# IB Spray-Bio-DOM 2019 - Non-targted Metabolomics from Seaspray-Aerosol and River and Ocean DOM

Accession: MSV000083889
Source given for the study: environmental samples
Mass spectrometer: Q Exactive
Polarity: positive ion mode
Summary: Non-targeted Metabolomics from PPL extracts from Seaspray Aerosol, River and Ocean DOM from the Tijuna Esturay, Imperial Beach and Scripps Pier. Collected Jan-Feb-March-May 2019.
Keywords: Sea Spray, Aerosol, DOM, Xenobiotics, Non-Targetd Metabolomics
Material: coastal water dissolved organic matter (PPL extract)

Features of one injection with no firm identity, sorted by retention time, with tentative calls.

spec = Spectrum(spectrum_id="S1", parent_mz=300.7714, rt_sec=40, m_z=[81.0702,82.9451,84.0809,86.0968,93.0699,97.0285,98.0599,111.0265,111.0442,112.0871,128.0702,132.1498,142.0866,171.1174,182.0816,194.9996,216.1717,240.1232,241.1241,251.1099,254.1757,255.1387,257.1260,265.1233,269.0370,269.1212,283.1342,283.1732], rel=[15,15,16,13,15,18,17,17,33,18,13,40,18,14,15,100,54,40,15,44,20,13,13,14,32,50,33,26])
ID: Likely inorganic or metal-containing ion. A better scan would help confirm this. Confidence 0.76.

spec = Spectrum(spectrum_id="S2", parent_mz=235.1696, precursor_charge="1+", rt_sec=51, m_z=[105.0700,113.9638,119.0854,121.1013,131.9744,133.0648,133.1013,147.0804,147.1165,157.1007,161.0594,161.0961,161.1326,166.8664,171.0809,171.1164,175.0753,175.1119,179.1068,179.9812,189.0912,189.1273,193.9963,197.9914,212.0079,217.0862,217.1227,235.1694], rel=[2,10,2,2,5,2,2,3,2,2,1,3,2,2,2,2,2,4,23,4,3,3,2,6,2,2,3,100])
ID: Ion formula probably C15H23O2+. Confidence 0.88.
Candidates for C15H22O2 [M+H]+, with the chance of each: 0.13 Petasol, C=C(C)C1CC2(C)C(=CC1=O)CCC(O)C2C; 0.06 Acremeremophilane G, C=C(C)C1CC2(C)C(=CC1=O)CC(O)CC2C; 0.04 Hydroxyisopatchoulenone, C=C(C)C1CCC(C)C2CC(=O)C(C)=C2C1O; 0.77 not listed
Peaks: 235.1694 C15H23O2+ precursor; 189.1273 C13H17O+ (C2H6O lost); 179.1068 C11H15O2+ (C4H8 lost); 175.1119 C12H15O+ (C3H8O lost); 171.1164 C13H15+ (C2H8O2 lost); 161.1326 C12H17+ (C3H6O2 lost); 161.0961 C11H13O+ (C4H10O lost); 157.1007 C12H13+ (C3H10O2 lost); 147.1165 C11H15+ (C4H8O2 lost); 147.0804 C10H11O+ (C5H12O lost); 133.1013 C10H13+; 133.0648 C9H9O+; 121.1013 C9H13+; 119.0854 C9H11+; 105.0700 C8H9+

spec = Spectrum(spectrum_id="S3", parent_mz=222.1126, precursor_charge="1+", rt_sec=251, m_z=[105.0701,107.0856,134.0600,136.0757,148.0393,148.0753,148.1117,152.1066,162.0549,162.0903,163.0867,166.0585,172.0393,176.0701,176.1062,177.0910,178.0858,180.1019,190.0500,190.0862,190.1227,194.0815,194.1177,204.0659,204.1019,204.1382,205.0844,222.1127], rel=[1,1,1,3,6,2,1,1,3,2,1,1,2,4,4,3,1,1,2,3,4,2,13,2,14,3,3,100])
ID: Likely formula C12H15NO3 ([M+H]+, ion C12H16NO3+). Confidence 0.82.
Peaks: 222.1127 C12H16NO3+ precursor; 204.1019 C12H14NO2+ (H2O lost); 194.1177 C11H16NO2+ (CO lost); 194.0815 C10H12NO3+ (C2H4 lost); 190.0862 C11H12NO2+ (CH4O lost); 180.1019 C10H14NO2+ (C2H2O lost); 178.0858 C10H12NO2+ (C2H4O lost); 177.0910 C11H13O2+ (CH3NO lost); 176.1062 C11H14NO+ (CH2O2 lost); 176.0701 C10H10NO2+ (C2H6O lost); 162.0549 C9H8NO2+ (C3H8O lost); 152.1066 C9H14NO+ (C3H2O2 lost); 148.1117 C10H14N+ (C2H2O3 lost); 148.0753 C9H10NO+ (C3H6O2 lost); 148.0393 C8H6NO2+ (C4H10O lost); 136.0757 C8H10NO+ (C4H6O2 lost); 134.0600 C8H8NO+ (C4H8O2 lost); 107.0856 C8H11+; 105.0701 C8H9+

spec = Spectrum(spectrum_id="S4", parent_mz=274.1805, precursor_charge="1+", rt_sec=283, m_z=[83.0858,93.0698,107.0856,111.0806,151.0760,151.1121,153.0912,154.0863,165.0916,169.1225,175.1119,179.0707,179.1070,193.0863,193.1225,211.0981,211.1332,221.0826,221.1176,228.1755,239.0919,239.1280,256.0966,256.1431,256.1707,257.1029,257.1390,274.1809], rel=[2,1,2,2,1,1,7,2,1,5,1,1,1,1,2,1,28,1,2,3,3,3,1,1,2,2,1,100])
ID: Losses from the precursor: CH2O2 to 228.1755. Small ions: 169.1225 C10H17O2+, 154.0863 C8H12NO2+, 153.0912 C9H13O2+, 111.0806 C7H11O+, 107.0856 C8H11+, 83.0858 C6H11+. No formula scored well. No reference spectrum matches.

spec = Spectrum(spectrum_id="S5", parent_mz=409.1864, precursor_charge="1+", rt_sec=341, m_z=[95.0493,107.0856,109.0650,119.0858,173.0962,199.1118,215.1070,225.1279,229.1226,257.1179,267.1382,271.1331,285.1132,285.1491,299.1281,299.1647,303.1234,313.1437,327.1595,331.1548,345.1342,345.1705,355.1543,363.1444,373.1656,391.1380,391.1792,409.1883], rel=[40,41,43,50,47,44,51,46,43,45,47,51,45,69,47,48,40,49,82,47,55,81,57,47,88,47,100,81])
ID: Likely formula C21H28O8 ([M+H]+, ion C21H29O8+). Confidence 0.86.
Peaks: 409.1883 C21H29O8+ precursor; 373.1656 C21H25O6+ (2 H2O lost); 363.1444 C19H23O7+ (C2H6O lost); 355.1543 C21H23O5+ (3 H2O lost); 345.1705 C20H25O5+ (CH2O2 + H2O lost); 345.1342 C19H21O6+ (C2H8O2 lost); 331.1548 C19H23O5+ (C2H6O3 lost); 327.1595 C20H23O4+ (CH6O4 lost); 313.1437 C19H21O4+ (C2H8O4 lost); 303.1234 C17H19O5+; 299.1647 C19H23O3+; 299.1281 C18H19O4+; 285.1491 C18H21O3+; 271.1331 C17H19O3+; 267.1382 C18H19O2+; 257.1179 C16H17O3+; 229.1226 C15H17O2+; 225.1279 C16H17O+; 215.1070 C14H15O2+; 199.1118 C14H15O+; 173.0962 C12H13O+; 119.0858 C9H11+; 109.0650 C7H9O+; 107.0856 C8H11+; 95.0493 C6H7O+

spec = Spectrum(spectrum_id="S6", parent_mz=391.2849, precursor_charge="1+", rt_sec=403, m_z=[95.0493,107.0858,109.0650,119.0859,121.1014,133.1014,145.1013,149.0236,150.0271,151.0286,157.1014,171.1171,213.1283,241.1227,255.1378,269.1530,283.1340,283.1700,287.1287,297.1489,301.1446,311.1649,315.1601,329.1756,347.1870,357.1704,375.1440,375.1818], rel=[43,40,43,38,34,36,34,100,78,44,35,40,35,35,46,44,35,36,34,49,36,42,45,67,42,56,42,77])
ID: Ion formula probably C24H39O4+. Confidence 0.85.
Peaks: 213.1283 C15H17O+; 171.1171 C13H15+; 157.1014 C12H13+; 149.0236 C8H5O3+; 145.1013 C11H13+; 133.1014 C10H13+; 121.1014 C9H13+; 119.0859 C9H11+; 109.0650 C7H9O+; 107.0858 C8H11+; 95.0493 C6H7O+

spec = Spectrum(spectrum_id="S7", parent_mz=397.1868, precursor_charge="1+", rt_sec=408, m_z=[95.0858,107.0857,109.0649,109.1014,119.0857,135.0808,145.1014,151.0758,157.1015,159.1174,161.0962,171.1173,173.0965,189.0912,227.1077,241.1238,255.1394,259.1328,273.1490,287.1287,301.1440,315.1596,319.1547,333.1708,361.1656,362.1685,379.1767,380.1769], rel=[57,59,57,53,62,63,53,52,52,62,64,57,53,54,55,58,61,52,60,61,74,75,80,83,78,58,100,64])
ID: Likely formula C20H28O8 ([M+H]+, ion C20H29O8+). Confidence 0.96.
Peaks: 361.1656 C20H25O6+ (2 H2O lost); 333.1708 C19H25O5+ (CH2O2 + H2O lost); 319.1547 C18H23O5+ (C2H6O3 lost); 315.1596 C19H23O4+ (CH6O4 lost); 301.1440 C18H21O4+ (C2H8O4 lost); 287.1287 C17H19O4+; 273.1490 C17H21O3+; 259.1328 C16H19O3+; 189.0912 C12H13O2+; 173.0965 C12H13O+; 171.1173 C13H15+; 161.0962 C11H13O+; 159.1174 C12H15+; 157.1015 C12H13+; 151.0758 C9H11O2+; 145.1014 C11H13+; 135.0808 C9H11O+; 119.0857 C9H11+; 109.1014 C8H13+; 109.0649 C7H9O+; 107.0857 C8H11+; 95.0858 C7H11+

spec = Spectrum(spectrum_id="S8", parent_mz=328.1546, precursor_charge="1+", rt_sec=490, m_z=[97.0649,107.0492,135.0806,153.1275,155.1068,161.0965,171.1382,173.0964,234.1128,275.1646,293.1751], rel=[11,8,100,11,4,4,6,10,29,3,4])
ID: Likely formula C19H21NO4 ([M+H]+, ion C19H22NO4+). Confidence 0.83.
Peaks: 234.1128 C13H16NO3+ (C6H6O lost); 173.0964 C12H13O+; 161.0965 C11H13O+; 153.1275 C10H17O+; 135.0806 C9H11O+; 107.0492 C7H7O+; 97.0649 C6H9O+
